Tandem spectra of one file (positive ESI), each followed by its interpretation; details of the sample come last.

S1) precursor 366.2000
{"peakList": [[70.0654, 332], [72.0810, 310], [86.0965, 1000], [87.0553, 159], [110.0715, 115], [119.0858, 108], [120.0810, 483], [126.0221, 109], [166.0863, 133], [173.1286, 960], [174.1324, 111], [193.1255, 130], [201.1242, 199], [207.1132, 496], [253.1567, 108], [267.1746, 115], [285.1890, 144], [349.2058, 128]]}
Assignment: Ion C18H28N3O5+, likely [M+H]+ of C18H27N3O5; structure open. This scan alone may not settle the call. tR 2.5 min.

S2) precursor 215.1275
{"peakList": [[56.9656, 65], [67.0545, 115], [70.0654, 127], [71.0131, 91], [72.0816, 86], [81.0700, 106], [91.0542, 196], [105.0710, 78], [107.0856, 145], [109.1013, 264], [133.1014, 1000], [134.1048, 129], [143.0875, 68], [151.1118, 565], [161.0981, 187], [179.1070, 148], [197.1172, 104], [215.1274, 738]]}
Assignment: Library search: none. Formula: undetermined. Mass differences fit H2O to 197.1172, 2 H2O to 179.1070, CH2O2 + H2O to 151.1118. Fragments with one fitting formula: 109.1013 C8H13+, 107.0856 C8H11+, 81.0700 C6H9+, 70.0654 C4H8N+, 67.0545 C5H7+. tR 2.5 min.

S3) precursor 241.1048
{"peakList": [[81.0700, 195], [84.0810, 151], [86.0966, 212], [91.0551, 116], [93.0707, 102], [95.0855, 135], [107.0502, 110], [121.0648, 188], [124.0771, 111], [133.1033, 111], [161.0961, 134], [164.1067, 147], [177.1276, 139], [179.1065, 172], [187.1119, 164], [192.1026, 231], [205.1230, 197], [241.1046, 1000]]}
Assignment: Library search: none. Formula: undetermined. Fragments with one fitting formula: 95.0855 C7H11+, 91.0551 C7H7+, 86.0966 C5H12N+, 84.0810 C5H10N+, 81.0700 C6H9+. Commonly read as 91.0551 (benzyl or tropylium), 86.0966 (leucine or isoleucine immonium), 84.0810 (lysine or pipecolate immonium), though other structures fit. tR 2.5 min.

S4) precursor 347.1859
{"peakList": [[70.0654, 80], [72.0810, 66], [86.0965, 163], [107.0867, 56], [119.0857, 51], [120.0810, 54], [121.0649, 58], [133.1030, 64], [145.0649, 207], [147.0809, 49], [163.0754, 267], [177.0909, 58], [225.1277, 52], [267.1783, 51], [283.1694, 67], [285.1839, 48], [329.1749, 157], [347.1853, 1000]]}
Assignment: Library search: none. Formula: undetermined. Mass differences fit H2O to 329.1749, CH2O2 + H2O to 283.1694. Fragments with one fitting formula: 120.0810 C8H10N+, 107.0867 C8H11+, 86.0965 C5H12N+, 72.0810 C4H10N+, 70.0654 C4H8N+. Commonly read as 120.0810 (phenylalanine immonium), 86.0965 (leucine or isoleucine immonium), 70.0654 (proline immonium), though other structures fit. tR 2.6 min.

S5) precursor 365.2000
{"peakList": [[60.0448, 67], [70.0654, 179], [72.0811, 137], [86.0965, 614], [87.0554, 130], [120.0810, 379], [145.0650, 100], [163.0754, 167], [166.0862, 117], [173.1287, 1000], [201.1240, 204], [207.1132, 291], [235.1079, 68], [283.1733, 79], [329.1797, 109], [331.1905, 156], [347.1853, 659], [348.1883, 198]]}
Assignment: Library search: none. Formula: undetermined. Mass differences fit 2 H2O to 329.1797. Fragments with one fitting formula: 120.0810 C8H10N+, 87.0554 C3H7N2O+, 86.0965 C5H12N+, 72.0811 C4H10N+, 70.0654 C4H8N+. Commonly read as 120.0810 (phenylalanine immonium), 86.0965 (leucine or isoleucine immonium), 70.0654 (proline immonium), though other structures fit. tR 2.6 min.

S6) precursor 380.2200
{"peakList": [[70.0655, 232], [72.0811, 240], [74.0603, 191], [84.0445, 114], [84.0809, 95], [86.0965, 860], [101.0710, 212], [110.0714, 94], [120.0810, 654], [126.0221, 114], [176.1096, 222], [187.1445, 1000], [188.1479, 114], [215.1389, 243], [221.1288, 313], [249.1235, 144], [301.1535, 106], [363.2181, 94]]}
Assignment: Fragments: 187.1445 C9H19N2O2+, 86.0965 C5H12N+. Ion C19H30N3O5+, likely [M+H]+ of C19H29N3O5; structure open. Class: Polypeptides. tR 2.6 min.
Candidates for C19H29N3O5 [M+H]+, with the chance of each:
  Thr-Phe-Ile, CCC(C)C(NC(=O)C(Cc1ccccc1)NC(=O)C(N)C(C)O)C(=O)O: 16%
  Thr-Phe-Leu, CC(C)CC(NC(=O)C(Cc1ccccc1)NC(=O)C(N)C(C)O)C(=O)O: 5%
  other: 79%

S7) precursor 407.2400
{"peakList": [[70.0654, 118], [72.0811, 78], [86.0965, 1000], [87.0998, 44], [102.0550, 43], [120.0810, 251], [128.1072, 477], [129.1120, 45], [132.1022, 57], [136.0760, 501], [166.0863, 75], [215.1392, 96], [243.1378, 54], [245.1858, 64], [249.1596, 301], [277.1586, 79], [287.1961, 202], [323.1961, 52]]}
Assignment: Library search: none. Formula: undetermined. Fragments with one fitting formula: 120.0810 C8H10N+, 86.0965 C5H12N+, 72.0811 C4H10N+, 70.0654 C4H8N+. Commonly read as 120.0810 (phenylalanine immonium), 86.0965 (leucine or isoleucine immonium), though other structures fit. tR 2.6 min.

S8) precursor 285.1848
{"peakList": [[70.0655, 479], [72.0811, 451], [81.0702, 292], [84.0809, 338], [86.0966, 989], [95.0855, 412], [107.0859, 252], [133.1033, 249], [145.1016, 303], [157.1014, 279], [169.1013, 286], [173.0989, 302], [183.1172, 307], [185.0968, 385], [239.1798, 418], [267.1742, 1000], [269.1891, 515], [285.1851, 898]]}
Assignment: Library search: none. Formula: undetermined. Mass differences fit H2O to 267.1742, CH2O2 to 239.1798. Fragments with one fitting formula: 95.0855 C7H11+, 86.0966 C5H12N+, 84.0809 C5H10N+, 72.0811 C4H10N+, 70.0655 C4H8N+. Commonly read as 86.0966 (leucine or isoleucine immonium), 84.0809 (lysine or pipecolate immonium), 70.0655 (proline immonium), though other structures fit. tR 2.6 min.

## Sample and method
Source: Mus musculus
Instrument: Q Exactive
Health: obstructive sleep apnea model
Genotype: Ldlr knockout
Time: age 15.5 weeks
Treatment: intermittent hypoxia and hypercapnia
Material: feces
Method: RPLC positive mode Q Exactive
Medium: high-fat diet
Project: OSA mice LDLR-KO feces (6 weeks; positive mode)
